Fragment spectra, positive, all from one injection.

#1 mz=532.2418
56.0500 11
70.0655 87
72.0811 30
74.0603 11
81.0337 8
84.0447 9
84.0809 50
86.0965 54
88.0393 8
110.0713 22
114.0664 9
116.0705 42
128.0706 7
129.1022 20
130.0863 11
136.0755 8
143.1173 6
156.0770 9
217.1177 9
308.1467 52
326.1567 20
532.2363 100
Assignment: Fragments with one fitting formula: 116.0705 C5H10NO2+, 88.0393 C3H6NO2+, 86.0965 C5H12N+, 84.0809 C5H10N+, 84.0447 C4H6NO+, 81.0337 C5H5O+, 74.0603 C3H8NO+, 72.0811 C4H10N+, 70.0655 C4H8N+, 56.0500 C3H6N+. Possible markers: 84.0809 (lysine or pipecolate immonium), 70.0655 (proline immonium). No formula scored well. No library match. It comes off at 106 s.

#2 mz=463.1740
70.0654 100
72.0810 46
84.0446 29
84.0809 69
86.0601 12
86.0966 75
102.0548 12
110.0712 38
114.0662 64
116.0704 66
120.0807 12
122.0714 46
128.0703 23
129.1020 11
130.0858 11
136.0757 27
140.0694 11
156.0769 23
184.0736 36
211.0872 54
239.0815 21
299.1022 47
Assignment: Fragments with one fitting formula: 120.0807 C8H10N+, 116.0704 C5H10NO2+, 102.0548 C4H8NO2+, 86.0966 C5H12N+, 86.0601 C4H8NO+, 84.0809 C5H10N+, 84.0446 C4H6NO+, 72.0810 C4H10N+, 70.0654 C4H8N+. Possible markers: 84.0809 (lysine or pipecolate immonium), 84.0446 (glutamate or glutamine fragment), 70.0654 (proline immonium). No formula scored well. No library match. It comes off at 106 s.

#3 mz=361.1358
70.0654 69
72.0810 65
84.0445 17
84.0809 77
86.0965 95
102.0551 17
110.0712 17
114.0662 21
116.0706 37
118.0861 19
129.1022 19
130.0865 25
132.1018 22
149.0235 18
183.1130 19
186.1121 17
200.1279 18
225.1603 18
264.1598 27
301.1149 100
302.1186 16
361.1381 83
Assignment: Precursor loses C2H4O2 to 301.1149. Fragments with one fitting formula: 130.0865 C6H12NO2+, 118.0861 C5H12NO2+, 116.0706 C5H10NO2+, 102.0551 C4H8NO2+, 86.0965 C5H12N+, 84.0809 C5H10N+, 84.0445 C4H6NO+, 72.0810 C4H10N+, 70.0654 C4H8N+. Possible markers: 86.0965 (leucine or isoleucine immonium), 84.0809 (lysine or pipecolate immonium), 84.0445 (glutamate or glutamine fragment). Candidate ion formulas, none certain: C13H21N4O8+ 0.15. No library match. It comes off at 106 s.

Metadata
Organism: Mus musculus
Acquired on: Q Exactive
Preparation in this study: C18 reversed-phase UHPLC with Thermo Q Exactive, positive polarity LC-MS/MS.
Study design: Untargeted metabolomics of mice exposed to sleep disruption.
Treatment: sleep disruption (group not specified)
Strain: C57BL/6N
Method: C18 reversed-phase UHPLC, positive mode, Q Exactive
Dataset: ONR MouseStudy
Keywords: Sleep disruption
MassIVE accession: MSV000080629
